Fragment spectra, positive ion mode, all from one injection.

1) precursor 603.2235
strong (>30%): 603.2246 [C35H31N4O6+ precursor] 527.2082 [C33H27N4O3+ loss of C2H4O3] 498.2053 499.2130
medium (5-30%): 529.1871 [C32H25N4O4+ loss of C3H6O2] 484.1899 [C33H26NO3+] 543.2025 [C33H27N4O4+ loss of C2H4O2] 497.1973 483.1818 471.2199 526.1999
weak (<5%): 482.2122 [C34H28NO2+] 525.1932 [C33H25N4O3+ loss of C2H6O3] 544.2097 520.2101 512.1854 [C34H26NO4+ loss of CH5N3O2] 488.2216 [C33H30NO3+] 483.2228 444.2312 516.2178 [C34H30NO4+ loss of CHN3O2] 548.2062 [C34H30NO6+ loss of CHN3]
-> Best ion formula, uncertain: C35H31N4O6+. (p = 0.57). RT = 673 s.
Ranked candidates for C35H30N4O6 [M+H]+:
- C=CC1=C(C)C2=NC1=CC1=C(C)C3=C(O)C(O)(C(=O)OC)C(=C4N=C(C=c5[nH]c(c(C=C)c5C)=C2)C(C)=C4C=CC(=O)O)C3=N1: 0.46
- something else: 0.54

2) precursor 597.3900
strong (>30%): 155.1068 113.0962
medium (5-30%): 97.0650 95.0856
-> Formula candidates: C35H53N2O6+ (score 0.47, explains 95%). Fragments with one fitting formula: 155.1068 C9H15O2+, 113.0962 C7H13O+, 97.0650 C6H9O+, 95.0856 C7H11+. RT = 674 s

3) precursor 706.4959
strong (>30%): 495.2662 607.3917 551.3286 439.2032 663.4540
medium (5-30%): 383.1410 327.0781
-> Formula candidates: C44H69NO4P+ (score 0.10, explains 98%). RT = 677 s

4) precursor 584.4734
strong (>30%): 89.0598 [C4H9O2+] 133.0860 [C6H13O3+]
medium (5-30%): 177.1124 [C8H17O4+] 109.1013 [C8H13+] 85.1012 [C6H13+] 567.4438 371.2260 119.0855 [C9H11+] 145.1012 [C11H13+]
weak (<5%): 285.2791 [C18H37O2+] 93.0701 [C7H9+]
-> Tentatively CCCCCCCCCCCCCCOCCOCCOCCOCCOCCOCCOCCOCCO or a related isomer (C30H62O9, [M+NH4]+). Likely class: Organooxygen compounds. A better scan would help confirm this. (p = 0.55). RT = 678 s.
Ranked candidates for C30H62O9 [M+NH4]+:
- CCCCCCCCCCCCCCOCCOCCOCCOCCOCCOCCOCCOCCO: 0.55
- something else: 0.45

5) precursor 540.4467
strong (>30%): 89.0598 133.0862
medium (5-30%): 177.1120 85.1011 [C6H13+] 97.1013 [C7H13+] 523.4140 327.2007 [C14H31O8+] 117.0918 [C6H13O2+] 83.9888
-> Tentatively CCCCCCCCCCCCCCOCCOCCOCCOCCOCCOCCOCCO or a related isomer (C28H58O8, [M+NH4]+). (p = 0.51). RT = 680 s.
Ranked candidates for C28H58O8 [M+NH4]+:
- CCCCCCCCCCCCCCOCCOCCOCCOCCOCCOCCOCCO: 0.51
- something else: 0.49

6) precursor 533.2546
strong (>30%): 533.2556 [C33H33N4O3+ precursor] 515.2446 [C33H31N4O2+ loss of H2O]
medium (5-30%): 500.2205 [C32H28N4O2+•] 505.2636
weak (<5%): 487.2512 [C32H31N4O+ loss of CH2O2]
-> C33H33N4O3+; most likely C33H32N4O3 as [M+H]+. No structure assigned. (p = 0.81). RT = 680 s

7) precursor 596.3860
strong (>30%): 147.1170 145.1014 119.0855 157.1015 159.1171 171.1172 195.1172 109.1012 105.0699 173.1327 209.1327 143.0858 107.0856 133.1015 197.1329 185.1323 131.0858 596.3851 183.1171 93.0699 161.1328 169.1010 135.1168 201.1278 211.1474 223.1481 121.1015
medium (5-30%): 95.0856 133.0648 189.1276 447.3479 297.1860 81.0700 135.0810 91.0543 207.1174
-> Formula candidates: C36H55NO4P+ (score 0.13, explains 100%). Fragments with one fitting formula: 173.1327 C13H17+, 171.1172 C13H15+, 169.1010 C13H13+, 161.1328 C12H17+, 159.1171 C12H15+, 157.1015 C12H13+, 147.1170 C11H15+, 145.1014 C11H13+, 143.0858 C11H11+, 135.1168 C10H15+, 135.0810 C9H11O+, 133.1015 C10H13+, 131.0858 C10H11+, 121.1015 C9H13+, 119.0855 C9H11+, 109.1012 C8H13+, 107.0856 C8H11+, 105.0699 C8H9+, 95.0856 C7H11+, 93.0699 C7H9+, 91.0543 C7H7+, 81.0700 C6H9+. RT = 684 s

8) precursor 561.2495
strong (>30%): 561.2502 [C34H33N4O4+ precursor] 515.2443 [C33H31N4O2+ loss of CH2O2] 487.2513
medium (5-30%): 459.2568
weak (<5%): 533.2551 [C33H33N4O3+ loss of CO] 500.2203
-> Best ion formula, uncertain: C34H33N4O4+. (p = 0.66). RT = 687 s

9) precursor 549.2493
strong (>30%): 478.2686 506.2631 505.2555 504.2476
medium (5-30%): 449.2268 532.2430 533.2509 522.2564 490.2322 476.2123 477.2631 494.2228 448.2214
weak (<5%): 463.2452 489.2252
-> Ion formula C33H33N4O4+; adduct and structure open. A better scan would help confirm this. Much of the strong signal is not assigned to this ion. RT = 687 s

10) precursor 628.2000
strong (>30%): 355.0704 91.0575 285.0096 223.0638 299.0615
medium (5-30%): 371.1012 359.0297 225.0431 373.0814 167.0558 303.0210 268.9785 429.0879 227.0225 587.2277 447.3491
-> Reads as siloxane background ion. (p = 0.95). RT = 692 s

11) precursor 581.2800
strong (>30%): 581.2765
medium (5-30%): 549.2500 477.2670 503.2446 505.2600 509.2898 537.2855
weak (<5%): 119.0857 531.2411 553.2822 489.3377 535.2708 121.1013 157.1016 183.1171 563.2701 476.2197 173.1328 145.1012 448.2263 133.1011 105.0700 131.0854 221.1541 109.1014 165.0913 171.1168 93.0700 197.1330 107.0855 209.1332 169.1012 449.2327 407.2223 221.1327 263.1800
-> Neutral losses: H2O to 563.2701. Fragments with one fitting formula: 173.1328 C13H17+, 171.1168 C13H15+, 169.1012 C13H13+, 157.1016 C12H13+, 145.1012 C11H13+, 133.1011 C10H13+, 131.0854 C10H11+, 121.1013 C9H13+, 119.0857 C9H11+, 109.1014 C8H13+, 107.0855 C8H11+, 105.0700 C8H9+, 93.0700 C7H9+. RT = 693 s

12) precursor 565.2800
strong (>30%): 533.2557 [C33H33N4O3+ loss of CH4O] 503.2441 [C32H31N4O2+ loss of C2H6O2] 521.2587
medium (5-30%): 143.0855 [C11H11+] 461.2346 [C30H29N4O+] 119.0857 [C9H11+] 131.0856 [C10H11+] 157.1014 [C12H13+] 449.2348 [C29H29N4O+] 121.1015 [C9H13+] 460.2268 [C32H30NO2+] 183.1168 [C14H15+] 107.0855 [C8H11+] 221.1321 [C17H17+] 145.1010 [C11H13+] 537.2502 [C32H33N4O4+ loss of C2H4] 195.1158 158.1054 209.1312 310.3093 133.1015 [C10H13+] 282.2793 93.0701 [C7H9+] 235.1451 [C13H19N2O2+] 171.1169 [C13H15+] 208.1211 532.3663 223.1479 [C17H19+] 173.1327 [C13H17+] 492.2122 105.0702 [C8H9+] 493.2618 207.1169 [C16H15+] 420.2348 250.1671 197.1332 [C15H17+]
-> Best ion formula, uncertain: C34H37N4O4+. (p = 0.56). RT = 694 s.
Ranked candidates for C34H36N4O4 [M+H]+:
- C=Cc1c2[nH]c(c1C)C=C1NC(=C3c4[nH]c(c(C)c4C(=O)C3C(=O)OC)C=c3[nH]c(c(C=O)c3CC)=C2)C(CC)C1C: 0.18
- C=Cc1c2[nH]c(c1C)C=C1NC(=C3c4[nH]c(c(C)c4C(=O)C3C(=O)OC)C=c3[nH]c(c(C)c3C)=C2)C(CCC=O)C1C: 0.09
- C=Cc1c2[nH]c(c1C)C=C1NC(=C3c4[nH]c(c(C)c4C(=O)C3C=O)C=c3[nH]c(c(C)c3CC)=C2)C(CCC(=O)O)C1C: 0.05
- something else: 0.68

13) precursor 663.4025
strong (>30%): 663.4026 [C42H56NaO5+ precursor]
medium (5-30%): 603.3816 [C40H52NaO3+ loss of C2H4O2] 177.0888 [C9H14NaO2+] 511.3188 571.3390 [C35H48NaO5+ loss of C7H8]
weak (<5%): 113.0962 [C7H13O+] 311.1611 [C18H24NaO3+] 261.1449 155.1065 [C9H15O2+] 134.0701 97.0648 [C6H9O+] 351.1938 [C21H28NaO3+] 445.2736
-> C42H56NaO5+; most likely C42H56O5 as [M+Na]+. No structure assigned. Likely class: Prenol lipids. (p = 0.82). RT = 698 s.
Ranked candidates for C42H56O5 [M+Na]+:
- Crassostreaxanthin A acetate, CC(=O)CC1CC(C)C(C)(CC(=O)C(C)=CC=CC(C)=CC=CC=C(C)C=CC=C(C)C#CC2=C(C)CC(OC(C)=O)CC2(C)C)O1: 0.33
- something else: 0.67

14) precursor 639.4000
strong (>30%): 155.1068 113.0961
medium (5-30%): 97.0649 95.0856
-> Formula candidates: C37H55N2O7+ (score 0.29, explains 100%); C35H60O8P+ (score 0.18, explains 100%). Fragments with one fitting formula: 155.1068 C9H15O2+, 113.0961 C7H13O+, 97.0649 C6H9O+, 95.0856 C7H11+. RT = 699 s

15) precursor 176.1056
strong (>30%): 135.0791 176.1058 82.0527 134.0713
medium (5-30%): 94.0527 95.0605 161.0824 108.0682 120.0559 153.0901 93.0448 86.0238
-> Fragments with one fitting formula: 161.0824 C8H9N4+, 134.0713 C7H8N3+, 120.0559 C6H6N3+. RT = 704 s

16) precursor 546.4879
strong (>30%): 81.0701 [C6H9+] 274.2527 [C19H32N+] 257.2265 [C19H29+] 95.0855 [C7H11+] 145.1013 [C11H13+] 159.1170 [C12H15+]
medium (5-30%): 131.0855 [C10H11+] 119.0856 [C9H11+] 292.2635 [C19H34NO+] 105.0701 [C8H9+] 109.1012 [C8H13+] 275.2365 [C19H31O+] 173.1328 [C13H17+] 254.2479 [C16H32NO+] 133.1014 [C10H13+] 528.4792 [C35H62NO2+ loss of H2O] 147.1169 [C11H15+] 123.1167 [C9H15+] 93.0700 [C7H9+] 79.0544 [C6H7+] 121.1014 [C9H13+] 97.1012 [C7H13+] 107.0857 [C8H11+] 117.0701 [C9H9+] 135.1169 [C10H15+] 83.0857 [C6H11+] 91.0544 [C7H7+] 447.3476 96.0809 [C6H10N+] 229.1955 [C17H25+] 231.2111 [C17H27+] 215.1801 [C16H23+] 187.1473 [C14H19+] 510.4691 [C35H60NO+ loss of 2 H2O] 175.1481 [C13H19+] 161.1322 [C12H17+]
-> Ion formula C35H64NO3+; adduct and structure open. (p = 0.97). RT = 709 s

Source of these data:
Source given for the study: environmental samples
Acquired on: Q Exactive
Study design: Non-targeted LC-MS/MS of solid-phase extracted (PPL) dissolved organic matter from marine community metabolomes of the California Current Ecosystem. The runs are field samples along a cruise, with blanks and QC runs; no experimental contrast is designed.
Material: seawater dissolved organic matter
Extract: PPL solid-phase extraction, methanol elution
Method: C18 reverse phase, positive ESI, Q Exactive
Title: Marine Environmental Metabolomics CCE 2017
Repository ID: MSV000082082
